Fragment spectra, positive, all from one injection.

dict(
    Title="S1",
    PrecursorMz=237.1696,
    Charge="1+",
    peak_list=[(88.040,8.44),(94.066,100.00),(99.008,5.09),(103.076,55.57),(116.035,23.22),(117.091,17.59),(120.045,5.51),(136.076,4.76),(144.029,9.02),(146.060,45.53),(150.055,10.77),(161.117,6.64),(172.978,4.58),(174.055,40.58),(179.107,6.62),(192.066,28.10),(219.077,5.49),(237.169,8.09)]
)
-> Composition C11H25O5+; not identified further. A better scan would help confirm this. Much of the strong signal is not assigned to this ion. Elutes at 3.9 min.

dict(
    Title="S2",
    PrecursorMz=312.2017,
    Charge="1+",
    peak_list=[(86.097,4.14),(87.045,42.14,"C4H7O2+"),(89.060,100.00,"C4H9O2+"),(101.060,6.95,"C5H9O2+"),(103.039,6.97,"C4H7O3+"),(103.076,5.34,"C5H11O2+"),(107.071,3.71),(127.076,35.89,"C7H11O2+ loss of C6H19NO5"),(131.070,15.27,"C6H11O3+ loss of C7H19NO4"),(133.086,45.48,"C6H13O3+ loss of C7H17NO4"),(175.097,13.87),(177.112,45.43,"C8H17O4+ loss of C5H13NO3"),(195.124,5.44,"C8H19O5+ loss of C5H11NO2"),(209.139,4.32,"C9H21O5+ loss of C4H9NO2"),(219.124,3.59),(277.164,14.43,"C13H25O6+ loss of H2O + NH3"),(295.174,5.08),(312.202,24.04,"precursor")]
)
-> Ion C13H30NO7+, likely [M+NH4]+ of C13H26O7; structure open. Estimated probability 0.77. Elutes at 3.9 min.
Structure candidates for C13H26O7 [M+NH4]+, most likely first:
  COCCOCCOCCOCCOCCC(=O)OC 0.29
  OCCOCCOCCOCCOCCOCC1CO1 0.04
  COCCOCCOCCOCCOCCOCC=O 0.04
  none of these 0.63

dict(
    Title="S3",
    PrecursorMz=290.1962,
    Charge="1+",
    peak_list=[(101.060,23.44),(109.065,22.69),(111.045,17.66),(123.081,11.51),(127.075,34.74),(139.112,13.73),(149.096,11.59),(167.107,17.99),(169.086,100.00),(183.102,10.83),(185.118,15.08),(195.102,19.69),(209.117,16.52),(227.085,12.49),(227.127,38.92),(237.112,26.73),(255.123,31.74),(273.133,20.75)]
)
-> Tentative composition C14H28NO5+. Elutes at 3.8 min.

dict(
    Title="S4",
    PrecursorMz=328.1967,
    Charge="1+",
    peak_list=[(87.045,31.13,"C4H7O2+"),(89.060,47.75,"C4H9O2+"),(103.039,57.28,"C4H7O3+"),(103.076,97.07,"C5H11O2+"),(117.055,100.00,"C5H9O3+"),(131.071,7.38,"C6H11O3+ loss of C7H19NO5"),(133.086,22.96,"C6H13O3+ loss of C7H17NO5"),(147.065,4.99,"C6H11O4+ loss of C7H19NO4"),(147.102,23.32,"C7H15O3+ loss of C6H15NO5"),(161.081,8.83,"C7H13O4+ loss of C6H17NO4"),(165.091,3.76),(175.097,11.74,"C8H15O4+ loss of C5H15NO4"),(177.112,9.39,"C8H17O4+ loss of C5H13NO4"),(235.117,4.00),(240.911,4.26),(253.165,9.58,"C11H25O6+ loss of C2H5NO2"),(311.170,34.84,"C13H27O8+ loss of NH3"),(313.163,4.44)]
)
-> Tentatively COC(=O)COCCOCCOCCOCCOCCO (C13H26O8, [M+NH4]+). Estimated probability 0.68. Elutes at 3.8 min.
Structure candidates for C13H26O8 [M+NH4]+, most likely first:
  COC(=O)COCCOCCOCCOCCOCCO 0.68
  none of these 0.32

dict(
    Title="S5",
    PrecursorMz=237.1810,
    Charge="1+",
    peak_list=[(87.044,7.07,"C4H7O2+ loss of C6H18N2O2"),(95.050,7.79,"C6H7O+ loss of C4H18N2O3"),(99.045,7.87,"C5H7O2+ loss of C5H18N2O2"),(102.055,100.00,"C4H8NO2+ loss of C6H17NO2"),(103.076,9.34,"C5H11O2+ loss of C5H14N2O2"),(105.070,4.73,"C8H9+ loss of C2H16N2O4"),(109.065,11.16,"C7H9O+ loss of C3H16N2O3"),(121.102,4.85,"C9H13+ loss of CH12N2O4"),(131.086,5.33),(131.107,54.00,"C7H15O2+ loss of C3H10N2O2"),(149.096,6.28),(159.117,6.10),(163.076,4.84),(172.978,13.09),(179.070,5.02),(179.106,5.86),(192.124,38.09,"C8H18NO4+ loss of C2H7N"),(219.139,5.83)]
)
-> Ion C10H25N2O4+, likely [M+NH4]+ of C10H21NO4; structure open. Estimated probability 0.76. Elutes at 3.7 min.

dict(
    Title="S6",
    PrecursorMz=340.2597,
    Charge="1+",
    peak_list=[(96.081,17.05,"C6H10N+"),(113.108,9.02,"C6H13N2+"),(114.092,21.41,"C6H12NO+"),(129.055,6.98,"C6H9O3+"),(209.165,47.56,"C12H21N2O+ loss of C6H13NO2"),(226.191,5.06,"C12H24N3O+ loss of C6H10O2"),(227.175,21.26,"C12H23N2O2+ loss of C6H11NO"),(322.249,100.00,"C18H32N3O2+ loss of H2O"),(340.260,92.97,"precursor")]
)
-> [M+H]+ of C18H33N3O3, probably O=C1CCCCCNC(=O)CCCCCNC(=O)CCCCCN1. Class: Lactams. Estimated probability 0.74. Elutes at 3.7 min.
Structure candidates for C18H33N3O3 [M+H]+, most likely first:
  O=C1CCCCCNC(=O)CCCCCNC(=O)CCCCCN1 0.74
  none of these 0.26

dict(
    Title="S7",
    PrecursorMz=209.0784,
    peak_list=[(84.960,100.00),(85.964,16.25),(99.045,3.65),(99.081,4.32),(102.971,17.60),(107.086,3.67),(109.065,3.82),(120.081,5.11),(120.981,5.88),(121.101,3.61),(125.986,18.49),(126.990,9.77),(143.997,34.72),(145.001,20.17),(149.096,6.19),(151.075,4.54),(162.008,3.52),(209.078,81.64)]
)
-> Composition C9H14NaO4+; not identified further. Another ion of the same compound would help confirm this. Much of the strong signal is not assigned to this ion. Elutes at 4.0 min.

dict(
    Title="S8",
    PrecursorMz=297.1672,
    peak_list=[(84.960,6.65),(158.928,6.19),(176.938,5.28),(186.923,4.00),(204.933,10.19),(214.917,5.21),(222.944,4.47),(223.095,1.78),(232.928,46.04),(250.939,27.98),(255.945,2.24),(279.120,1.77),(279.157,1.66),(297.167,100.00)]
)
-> Reads as inorganic or metal-containing ion. Estimated probability 0.80. Elutes at 4.0 min.

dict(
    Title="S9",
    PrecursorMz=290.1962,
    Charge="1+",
    peak_list=[(86.097,6.80,"C5H12N+"),(99.044,7.51,"C5H7O2+ loss of C9H21NO3"),(109.065,8.54,"C7H9O+ loss of C7H19NO4"),(123.081,7.01,"C8H11O+ loss of C6H17NO4"),(151.075,16.04,"C9H11O2+ loss of C5H17NO3"),(165.088,17.40),(166.093,18.49),(169.086,12.98),(191.106,6.12,"C12H15O2+ loss of C2H13NO3"),(195.100,13.49),(196.102,25.71),(201.112,100.00,"C10H17O4+ loss of C4H11NO"),(209.117,11.67,"C12H17O3+ loss of C2H11NO2"),(227.127,16.77),(237.112,9.17),(248.901,6.26),(255.123,15.23),(290.198,33.01,"precursor")]
)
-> Tentative composition C14H28NO5+. Estimated probability 0.51. Elutes at 3.4 min.

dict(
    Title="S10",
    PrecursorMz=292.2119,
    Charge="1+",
    peak_list=[(95.086,7.40,"C7H11+ loss of C7H19NO5"),(97.065,21.86,"C6H9O+ loss of C8H21NO4"),(99.044,6.62,"C5H7O2+ loss of C9H23NO3"),(99.081,9.26,"C6H11O+ loss of C8H19NO4"),(101.060,13.68,"C5H9O2+ loss of C9H21NO3"),(109.065,12.71,"C7H9O+ loss of C7H21NO4"),(111.081,8.83,"C7H11O+ loss of C7H19NO4"),(115.076,6.33,"C6H11O2+ loss of C8H19NO3"),(121.102,19.60,"C9H13+ loss of C5H17NO5"),(123.081,100.00,"C8H11O+ loss of C6H19NO4"),(131.070,48.83,"C6H11O3+ loss of C8H19NO2"),(141.091,24.76,"C8H13O2+ loss of C6H17NO3"),(155.107,6.38,"C9H15O2+ loss of C5H15NO3"),(169.086,20.32),(171.102,9.97),(189.112,8.34),(229.143,29.17),(247.154,11.41,"C12H23O5+ loss of C2H7N")]
)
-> Tentative composition C14H30NO5+. Estimated probability 0.65. Elutes at 3.9 min.

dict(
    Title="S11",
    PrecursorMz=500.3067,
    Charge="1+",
    peak_list=[(87.045,22.95,"C4H7O2+"),(89.060,38.75,"C4H9O2+"),(99.045,18.87,"C5H7O2+"),(111.045,21.44,"C6H7O2+"),(116.071,7.69),(129.103,8.07),(133.086,31.35,"C6H13O3+"),(151.097,8.44,"C6H15O4+"),(155.070,14.04,"C8H11O3+"),(173.081,6.43,"C8H13O4+"),(177.113,7.17,"C8H17O4+"),(305.161,7.51),(313.155,9.14),(367.193,6.72),(411.227,7.23),(455.248,100.00),(464.263,7.29),(500.304,11.22,"precursor")]
)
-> Tentative composition C22H46NO11+. Estimated probability 0.64. Elutes at 3.8 min.
Structure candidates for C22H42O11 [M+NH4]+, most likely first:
  CCOCCOCCOCCOC1COC2C(OCCOCCOCCOCCO)COC12 (in silico) 0.12
  none of these 0.88

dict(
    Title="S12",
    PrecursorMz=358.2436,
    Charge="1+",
    peak_list=[(87.045,4.09,"C4H7O2+"),(89.060,72.17,"C4H9O2+"),(103.076,100.00,"C5H11O2+ (*CCOCCOC)"),(133.086,53.96,"C6H13O3+"),(147.102,41.94,"C7H15O3+ (*CCOCCOCCOC)"),(177.112,16.75,"C8H17O4+ loss of C7H19NO4"),(253.165,3.30),(341.217,45.90,"C15H33O8+ loss of NH3")]
)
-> [M+NH4]+ of C15H32O8, probably COCCOCCOCCOCCOCCOCCOCCO. Class: Organooxygen compounds. Estimated probability 0.76. Elutes at 4.0 min.
Structure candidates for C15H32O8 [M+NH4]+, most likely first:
  COCCOCCOCCOCCOCCOCCOCCO 0.76
  none of these 0.24

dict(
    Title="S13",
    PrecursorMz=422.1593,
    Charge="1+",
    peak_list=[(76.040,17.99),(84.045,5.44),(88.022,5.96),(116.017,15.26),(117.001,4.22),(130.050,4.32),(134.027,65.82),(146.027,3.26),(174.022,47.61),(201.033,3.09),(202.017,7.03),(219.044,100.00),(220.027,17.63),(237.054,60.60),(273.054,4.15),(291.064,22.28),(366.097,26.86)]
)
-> Losses from the precursor: C4H8 to 366.097. Tentative formulas, best first: C16H28N3O8S+ 0.58. Under C16H28N3O8S+: peaks explained: 366.097 C12H20N3O8S+, 291.064 C10H15N2O6S+, 273.054 C10H13N2O5S+, 237.054 C7H13N2O5S+, 220.027 C7H10NO5S+, 219.044 C7H11N2O4S+, 202.017 C7H8NO4S+, 174.022 C6H8NO3S+, 134.027 C4H8NO2S+, 130.050 C5H8NO3+, 117.001 C4H5O2S+, 116.017 C4H6NOS+, 88.022 C3H6NS+, 84.045 C4H6NO+, 76.040 C2H6NO2+. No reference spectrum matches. Elutes at 3.9 min.

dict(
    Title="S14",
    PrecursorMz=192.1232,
    peak_list=[(102.055,100.00,"C4H8NO2+ loss of C4H10O2"),(123.965,3.46),(128.020,23.16),(131.107,5.80,"C7H15O2+ loss of CH3NO2"),(133.065,4.40),(146.030,3.47)]
)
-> Ion C8H18NO4+, likely [M+H]+ of C8H17NO4; structure open. Class: Carboxylic acids and derivatives. Estimated probability 0.73. Elutes at 3.7 min.

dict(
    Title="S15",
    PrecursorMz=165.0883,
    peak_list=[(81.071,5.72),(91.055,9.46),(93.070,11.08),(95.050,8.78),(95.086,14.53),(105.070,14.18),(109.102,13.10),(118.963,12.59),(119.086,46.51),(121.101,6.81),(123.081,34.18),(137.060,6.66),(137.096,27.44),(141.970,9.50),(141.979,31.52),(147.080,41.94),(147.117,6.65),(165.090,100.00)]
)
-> Small ions: 123.081 C8H11O+, 109.102 C8H13+, 95.086 C7H11+, 93.070 C7H9+, 91.055 C7H7+. No confident formula. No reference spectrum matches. Elutes at 3.5 min.

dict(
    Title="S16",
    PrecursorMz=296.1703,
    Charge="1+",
    peak_list=[(87.045,32.86,"C4H7O2+"),(89.060,49.71,"C4H9O2+"),(103.039,100.00,"C4H7O3+ loss of C8H19NO4"),(103.076,7.00,"C5H11O2+ loss of C7H15NO5"),(131.070,30.88,"C6H11O3+ loss of C6H15NO4"),(133.086,30.81,"C6H13O3+ loss of C6H13NO4"),(147.065,12.76,"C6H11O4+ loss of C6H15NO3"),(163.097,6.11,"C7H15O4+ loss of C5H11NO3"),(165.112,4.37,"C7H17O4+ loss of C5H9NO3"),(175.097,16.26,"C8H15O4+ loss of C4H11NO3"),(177.112,14.50,"C8H17O4+ loss of C4H9NO3"),(191.092,12.05,"C8H15O5+ loss of C4H11NO2"),(233.139,3.65),(251.149,10.54,"C11H23O6+ loss of CH3NO"),(269.159,11.61,"C11H25O7+ loss of HCN"),(279.144,32.69,"C12H23O7+ loss of NH3"),(296.171,16.35,"precursor")]
)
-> Tentatively 1,4,7,10,13,16-hexaoxacyclooctadecan-2-one, O=C1COCCOCCOCCOCCOCCO1 (C12H22O7, [M+NH4]+). Estimated probability 0.66. Elutes at 3.6 min.
Structure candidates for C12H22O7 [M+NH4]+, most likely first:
  1,4,7,10,13,16-hexaoxacyclooctadecan-2-one, O=C1COCCOCCOCCOCCOCCO1 0.66
  none of these 0.34

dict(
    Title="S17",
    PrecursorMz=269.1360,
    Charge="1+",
    peak_list=[(109.065,4.45,"C7H9O+ loss of C5H13NaO4"),(123.042,52.15,"C5H8NaO2+ loss of C7H14O3"),(123.081,3.01),(138.065,3.23),(141.091,3.04,"C8H13O2+ loss of C4H9NaO3"),(151.075,2.66),(169.086,2.91),(173.096,2.28),(181.084,75.98,"C8H14NaO3+ loss of C4H8O2"),(191.107,3.77,"C12H15O2+ loss of H7NaO3"),(211.094,5.85,"C9H16NaO4+ loss of C3H6O"),(233.117,3.01),(251.127,4.32),(269.136,100.00,"precursor")]
)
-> Tentative composition C12H22NaO5+. Estimated probability 0.67. Elutes at 3.9 min.

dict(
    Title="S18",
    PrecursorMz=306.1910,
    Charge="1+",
    peak_list=[(95.049,9.54,"C6H7O+"),(97.065,26.56,"C6H9O+"),(99.045,10.61,"C5H7O2+"),(101.060,28.64,"C5H9O2+"),(109.065,7.71,"C7H9O+ loss of C7H19NO5"),(113.060,19.29,"C6H9O2+ loss of C8H19NO4"),(115.076,44.04,"C6H11O2+ loss of C8H17NO4"),(123.081,9.69,"C8H11O+ loss of C6H17NO5"),(125.097,21.12,"C8H13O+ loss of C6H15NO5"),(143.107,29.88,"C8H15O2+ loss of C6H13NO4"),(149.096,32.10,"C10H13O+ loss of C4H15NO5"),(161.133,10.68,"C12H17+ loss of C2H11NO6"),(165.128,7.50,"C11H17O+ loss of C3H11NO5"),(207.138,100.00,"C13H19O2+ loss of CH9NO4"),(225.149,67.19,"C13H21O3+ loss of CH7NO3"),(243.123,11.18,"C12H19O5+ loss of C2H9NO"),(243.158,30.22),(265.105,16.39)]
)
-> Ion C14H28NO6+, likely [M+NH4]+ of C14H24O6; structure open. Estimated probability 0.83. Elutes at 3.8 min.

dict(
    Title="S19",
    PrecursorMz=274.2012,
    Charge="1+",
    peak_list=[(95.050,37.16,"C6H7O+ loss of C8H21NO3"),(99.045,33.33,"C5H7O2+ loss of C9H21NO2"),(109.065,13.60,"C7H9O+ loss of C7H19NO3"),(135.080,12.40,"C9H11O+ loss of C5H17NO3"),(151.112,18.74),(153.091,100.00),(158.928,5.99),(169.122,23.94,"C10H17O2+ loss of C4H11NO2"),(175.112,6.64,"C12H15O+ loss of C2H13NO3"),(181.086,5.89),(193.122,12.65,"C12H17O2+ loss of C2H11NO2"),(199.097,5.65),(204.934,8.03),(211.133,99.56,"C12H19O3+ loss of C2H9NO"),(229.143,14.01,"C12H21O4+ loss of C2H7N"),(232.928,32.71),(250.938,13.76),(274.201,26.07,"precursor")]
)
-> Tentative composition C14H28NO4+. This spectrum alone may not be enough to confirm it. Estimated probability 0.65. Elutes at 3.6 min.

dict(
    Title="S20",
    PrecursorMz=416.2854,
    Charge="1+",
    peak_list=[(86.097,5.36),(87.045,5.68,"C4H7O2+"),(89.060,100.00,"C4H9O2+"),(103.039,4.37,"C4H7O3+"),(120.081,3.10),(133.086,85.45,"C6H13O3+"),(177.112,34.35,"C8H17O4+"),(221.138,4.87,"C10H21O5+ loss of C8H21NO4"),(283.175,6.26),(327.202,5.12,"C14H31O8+ loss of C4H11NO"),(371.228,68.41,"C16H35O9+ loss of C2H7N"),(416.285,14.76,"precursor")]
)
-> Ion C18H42NO9+, likely [M+NH4]+ of C18H38O9; structure open. Class: Organooxygen compounds. Estimated probability 0.83. Elutes at 3.6 min.
Structure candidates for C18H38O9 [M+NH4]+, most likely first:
  3,6,9,12,15,18,21,24-octaoxahexacosan-1-ol, CCOCCOCCOCCOCCOCCOCCOCCOCCO 0.41
  none of these 0.59

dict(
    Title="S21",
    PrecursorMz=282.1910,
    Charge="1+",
    peak_list=[(87.045,3.95),(89.024,4.22,"C3H5O3+ loss of C9H23NO3"),(89.060,100.00,"C4H9O2+ loss of C8H19NO4"),(133.086,48.14,"C6H13O3+ loss of C6H15NO3"),(177.112,31.67,"C8H17O4+ loss of C4H11NO2"),(265.165,3.93),(282.191,65.97,"precursor")]
)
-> [M+NH4]+ of C12H24O6, probably 18-Crown-6, C1COCCOCCOCCOCCOCCO1. Class: Organooxygen compounds. Estimated probability 0.79. Elutes at 3.6 min.
Structure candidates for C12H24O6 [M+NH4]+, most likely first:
  18-Crown-6, C1COCCOCCOCCOCCOCCO1 0.79
  none of these 0.21

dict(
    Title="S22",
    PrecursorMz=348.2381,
    peak_list=[(86.097,53.03),(110.072,15.93),(121.101,12.38,"C9H13+"),(123.081,9.14,"C8H11O+"),(134.045,18.68),(167.107,12.27,"C10H15O2+ loss of C7H19NO4"),(189.128,10.40,"C13H17O+ loss of C4H17NO5"),(191.107,10.19,"C12H15O2+ loss of C5H19NO4"),(207.138,11.38),(209.118,45.34),(213.127,8.65),(231.138,13.18,"C15H19O2+ loss of C2H15NO4"),(237.134,11.88,"C10H21O6+ loss of C7H13N"),(249.148,47.75),(267.159,100.00,"C15H23O4+ loss of C2H11NO2"),(279.021,14.47),(285.170,11.71,"C15H25O5+ loss of C2H9NO"),(313.131,8.67)]
)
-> Tentative composition C17H34NO6+. Estimated probability 0.65. Elutes at 3.6 min.

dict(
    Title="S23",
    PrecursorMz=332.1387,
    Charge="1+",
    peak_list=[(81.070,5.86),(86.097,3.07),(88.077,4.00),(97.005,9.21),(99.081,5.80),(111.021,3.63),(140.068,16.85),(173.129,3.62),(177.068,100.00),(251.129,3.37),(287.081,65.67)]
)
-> Losses from the precursor: C2H7N to 287.081. Small ions: 99.081 C6H11O+, 81.070 C6H9+. No confident formula. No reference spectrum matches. Elutes at 3.4 min.

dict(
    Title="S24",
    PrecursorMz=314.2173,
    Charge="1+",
    peak_list=[(89.060,68.02,"C4H9O2+"),(103.076,100.00,"C5H11O2+ (*CCOCCOC)"),(133.086,51.56,"C6H13O3+ loss of C7H19NO4"),(147.102,31.20,"C7H15O3+ (*CCOCCOCCOC)"),(177.112,13.06),(297.191,56.98,"C13H29O7+ loss of NH3")]
)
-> [M+NH4]+ of C13H28O7, probably hexaethylene glycol monomethyl ether, COCCOCCOCCOCCOCCOCCO. Class: Organooxygen compounds. Estimated probability 0.80. Elutes at 3.6 min.
Structure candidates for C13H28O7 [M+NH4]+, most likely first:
  hexaethylene glycol monomethyl ether, COCCOCCOCCOCCOCCOCCO 0.80
  none of these 0.20

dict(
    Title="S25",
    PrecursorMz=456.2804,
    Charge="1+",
    peak_list=[(86.097,6.56,"C5H12N+"),(87.045,16.09,"C4H7O2+"),(89.060,32.03,"C4H9O2+"),(99.045,17.57,"C5H7O2+"),(111.045,15.98,"C6H7O2+"),(131.071,9.18,"C6H11O3+"),(133.086,27.32,"C6H13O3+"),(140.068,5.69),(151.097,8.14,"C6H15O4+"),(155.070,17.42,"C8H11O3+"),(175.097,6.98,"C8H15O4+"),(177.112,5.97,"C8H17O4+"),(199.097,7.95,"C10H15O4+"),(261.134,7.26),(305.161,8.84),(323.170,8.54,"C14H27O8+ loss of C6H15NO2"),(411.223,100.00,"C18H35O10+ loss of C2H7N"),(456.280,12.61,"precursor")]
)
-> Tentative composition C20H42NO10+. Another ion of the same compound would help confirm this. Estimated probability 0.73. Elutes at 3.5 min.

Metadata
Species: Pseudo-nitzschia delicatissima
MS platform: Q Exactive
Preparation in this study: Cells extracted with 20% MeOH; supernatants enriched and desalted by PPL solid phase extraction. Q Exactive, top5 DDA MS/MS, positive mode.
Sample metadata: method: Q Exactive, positive mode, top5 DDA; extract: 20% methanol; material: cell extract
Study: Pseudonitzschia Cell Extracts 191228
Keywords: Pseudo-Nitzschia, Metabolomics, GNPS
Accession: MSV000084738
